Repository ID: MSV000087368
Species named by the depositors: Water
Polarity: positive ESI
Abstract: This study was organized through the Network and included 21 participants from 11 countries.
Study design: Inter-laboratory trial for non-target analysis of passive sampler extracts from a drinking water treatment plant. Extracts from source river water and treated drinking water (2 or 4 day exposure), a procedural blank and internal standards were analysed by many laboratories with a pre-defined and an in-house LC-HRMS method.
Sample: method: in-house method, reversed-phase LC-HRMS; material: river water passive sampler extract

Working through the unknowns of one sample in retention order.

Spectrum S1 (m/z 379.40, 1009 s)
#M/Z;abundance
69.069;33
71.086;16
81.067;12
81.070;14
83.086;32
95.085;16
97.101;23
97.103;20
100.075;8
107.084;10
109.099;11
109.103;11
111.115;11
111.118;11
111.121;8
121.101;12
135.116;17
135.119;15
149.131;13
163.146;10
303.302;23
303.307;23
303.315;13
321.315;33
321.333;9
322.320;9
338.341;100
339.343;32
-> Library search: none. No formula scored well. Fragments with one fitting formula: 121.101 C9H13+, 83.086 C6H11+, 71.086 C5H11+.

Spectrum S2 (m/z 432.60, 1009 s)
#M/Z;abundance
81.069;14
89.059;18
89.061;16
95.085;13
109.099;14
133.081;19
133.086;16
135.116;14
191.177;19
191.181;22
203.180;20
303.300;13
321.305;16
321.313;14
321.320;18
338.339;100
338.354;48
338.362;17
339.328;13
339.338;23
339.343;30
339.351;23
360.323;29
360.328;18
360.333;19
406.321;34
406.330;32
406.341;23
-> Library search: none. No formula scored well. Fragments with one fitting formula: 133.086 C6H13O3+.

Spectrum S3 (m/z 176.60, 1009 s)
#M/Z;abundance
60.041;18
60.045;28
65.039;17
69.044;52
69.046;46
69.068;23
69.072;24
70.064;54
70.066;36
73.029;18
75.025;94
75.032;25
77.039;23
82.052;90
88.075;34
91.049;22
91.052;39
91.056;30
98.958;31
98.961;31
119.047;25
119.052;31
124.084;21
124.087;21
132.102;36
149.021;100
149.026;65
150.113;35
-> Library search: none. No formula scored well.

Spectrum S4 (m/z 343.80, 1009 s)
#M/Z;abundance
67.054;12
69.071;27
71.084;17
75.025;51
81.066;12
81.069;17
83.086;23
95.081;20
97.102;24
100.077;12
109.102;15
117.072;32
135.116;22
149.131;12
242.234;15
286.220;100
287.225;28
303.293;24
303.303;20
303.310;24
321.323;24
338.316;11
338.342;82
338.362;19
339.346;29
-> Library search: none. No formula scored well. Fragments with one fitting formula: 83.086 C6H11+, 81.069 C6H9+, 67.054 C5H7+.

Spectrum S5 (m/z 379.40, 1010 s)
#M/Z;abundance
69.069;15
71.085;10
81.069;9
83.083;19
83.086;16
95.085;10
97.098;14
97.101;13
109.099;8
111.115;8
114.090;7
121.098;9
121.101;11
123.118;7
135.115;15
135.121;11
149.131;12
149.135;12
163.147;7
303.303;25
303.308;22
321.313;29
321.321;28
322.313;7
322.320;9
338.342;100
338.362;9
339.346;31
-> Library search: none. No formula scored well. Fragments with one fitting formula: 121.101 C9H13+, 97.101 C7H13+, 83.086 C6H11+, 81.069 C6H9+, 69.069 C5H9+.

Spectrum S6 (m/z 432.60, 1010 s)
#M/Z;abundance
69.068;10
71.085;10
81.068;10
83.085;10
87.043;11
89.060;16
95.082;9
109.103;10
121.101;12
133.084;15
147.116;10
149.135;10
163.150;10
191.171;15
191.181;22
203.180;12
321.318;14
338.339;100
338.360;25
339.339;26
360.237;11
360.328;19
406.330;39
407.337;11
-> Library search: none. No formula scored well. Fragments with one fitting formula: 121.101 C9H13+, 89.060 C4H9O2+.

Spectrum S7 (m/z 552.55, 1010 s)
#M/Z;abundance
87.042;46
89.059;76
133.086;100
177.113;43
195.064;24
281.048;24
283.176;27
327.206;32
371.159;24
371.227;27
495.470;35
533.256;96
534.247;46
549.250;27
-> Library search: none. No formula scored well. Fragments with one fitting formula: 133.086 C6H13O3+.

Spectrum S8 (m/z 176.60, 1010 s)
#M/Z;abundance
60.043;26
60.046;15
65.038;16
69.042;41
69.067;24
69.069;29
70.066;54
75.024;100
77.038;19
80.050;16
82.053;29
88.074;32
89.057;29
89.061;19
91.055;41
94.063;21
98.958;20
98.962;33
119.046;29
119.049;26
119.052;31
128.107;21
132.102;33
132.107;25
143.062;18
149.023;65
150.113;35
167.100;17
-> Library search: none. No formula scored well.

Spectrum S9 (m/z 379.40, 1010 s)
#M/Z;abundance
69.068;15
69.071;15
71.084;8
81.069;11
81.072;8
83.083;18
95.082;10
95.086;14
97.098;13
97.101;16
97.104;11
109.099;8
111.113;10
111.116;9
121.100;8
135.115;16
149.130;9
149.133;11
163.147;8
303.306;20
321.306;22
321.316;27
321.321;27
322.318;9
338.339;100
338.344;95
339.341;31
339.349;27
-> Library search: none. No formula scored well. Fragments with one fitting formula: 149.133 C11H17+, 97.101 C7H13+.

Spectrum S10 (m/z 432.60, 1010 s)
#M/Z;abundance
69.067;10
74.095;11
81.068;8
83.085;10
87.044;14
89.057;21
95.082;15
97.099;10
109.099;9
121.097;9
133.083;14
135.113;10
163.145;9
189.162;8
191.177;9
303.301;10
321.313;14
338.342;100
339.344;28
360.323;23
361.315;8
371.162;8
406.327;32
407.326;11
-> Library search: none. No formula scored well. Fragments with one fitting formula: 135.113 C5H15N2O2+, 87.044 C4H7O2+.

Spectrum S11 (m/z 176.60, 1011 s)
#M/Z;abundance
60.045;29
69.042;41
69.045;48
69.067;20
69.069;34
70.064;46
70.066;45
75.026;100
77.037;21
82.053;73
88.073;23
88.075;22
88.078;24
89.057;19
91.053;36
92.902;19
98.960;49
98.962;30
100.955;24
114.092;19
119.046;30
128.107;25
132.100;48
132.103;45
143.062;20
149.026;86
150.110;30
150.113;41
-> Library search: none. No formula scored well.

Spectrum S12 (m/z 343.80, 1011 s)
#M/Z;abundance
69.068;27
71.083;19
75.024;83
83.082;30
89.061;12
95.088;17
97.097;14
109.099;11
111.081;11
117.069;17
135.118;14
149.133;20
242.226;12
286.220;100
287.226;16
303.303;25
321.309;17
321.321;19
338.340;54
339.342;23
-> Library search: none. No formula scored well. Fragments with one fitting formula: 111.081 C7H11O+.

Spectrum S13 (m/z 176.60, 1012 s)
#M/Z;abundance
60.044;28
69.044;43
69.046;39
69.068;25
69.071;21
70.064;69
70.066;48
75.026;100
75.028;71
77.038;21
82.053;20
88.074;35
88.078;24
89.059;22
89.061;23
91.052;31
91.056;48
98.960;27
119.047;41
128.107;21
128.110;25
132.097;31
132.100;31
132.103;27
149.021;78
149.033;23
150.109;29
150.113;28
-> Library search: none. No formula scored well.

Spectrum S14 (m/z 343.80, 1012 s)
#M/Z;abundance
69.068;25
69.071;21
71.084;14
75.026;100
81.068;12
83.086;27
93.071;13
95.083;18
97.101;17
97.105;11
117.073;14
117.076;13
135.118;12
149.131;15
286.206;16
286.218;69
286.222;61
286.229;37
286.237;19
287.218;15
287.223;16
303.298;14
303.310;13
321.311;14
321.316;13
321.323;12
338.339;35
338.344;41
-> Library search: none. No formula scored well. Fragments with one fitting formula: 97.101 C7H13+, 83.086 C6H11+.

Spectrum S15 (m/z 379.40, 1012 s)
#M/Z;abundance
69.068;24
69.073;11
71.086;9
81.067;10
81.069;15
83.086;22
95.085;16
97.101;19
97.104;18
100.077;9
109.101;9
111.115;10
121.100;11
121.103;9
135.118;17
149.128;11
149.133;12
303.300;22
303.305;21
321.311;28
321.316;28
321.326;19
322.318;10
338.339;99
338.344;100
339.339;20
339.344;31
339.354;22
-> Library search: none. No formula scored well. Fragments with one fitting formula: 149.133 C11H17+, 97.101 C7H13+, 83.086 C6H11+.

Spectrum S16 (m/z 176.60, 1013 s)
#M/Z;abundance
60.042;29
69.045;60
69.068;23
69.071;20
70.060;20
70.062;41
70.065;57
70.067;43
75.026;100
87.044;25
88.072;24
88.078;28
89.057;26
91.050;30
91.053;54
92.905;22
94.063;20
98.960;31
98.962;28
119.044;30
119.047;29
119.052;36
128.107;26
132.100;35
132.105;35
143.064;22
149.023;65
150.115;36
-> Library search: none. No formula scored well.

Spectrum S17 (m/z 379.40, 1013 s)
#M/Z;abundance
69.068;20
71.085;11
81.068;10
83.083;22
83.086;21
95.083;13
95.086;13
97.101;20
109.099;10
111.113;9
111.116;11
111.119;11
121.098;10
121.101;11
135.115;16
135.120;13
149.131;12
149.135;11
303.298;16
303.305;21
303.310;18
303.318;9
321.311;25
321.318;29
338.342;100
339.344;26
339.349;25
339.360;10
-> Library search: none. No formula scored well. Fragments with one fitting formula: 121.101 C9H13+, 83.086 C6H11+.

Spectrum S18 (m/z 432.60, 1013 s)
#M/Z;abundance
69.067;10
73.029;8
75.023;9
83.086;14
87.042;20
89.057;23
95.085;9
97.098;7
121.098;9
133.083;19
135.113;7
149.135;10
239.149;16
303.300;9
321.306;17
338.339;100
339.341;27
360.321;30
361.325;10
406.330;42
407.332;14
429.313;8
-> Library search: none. No formula scored well. Fragments with one fitting formula: 135.113 C5H15N2O2+, 83.086 C6H11+.

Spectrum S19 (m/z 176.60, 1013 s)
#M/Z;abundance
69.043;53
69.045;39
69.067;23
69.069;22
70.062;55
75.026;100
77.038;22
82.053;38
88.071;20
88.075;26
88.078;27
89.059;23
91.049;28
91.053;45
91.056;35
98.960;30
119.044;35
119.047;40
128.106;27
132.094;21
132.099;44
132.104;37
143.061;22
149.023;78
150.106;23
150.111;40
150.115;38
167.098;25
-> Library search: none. No formula scored well.
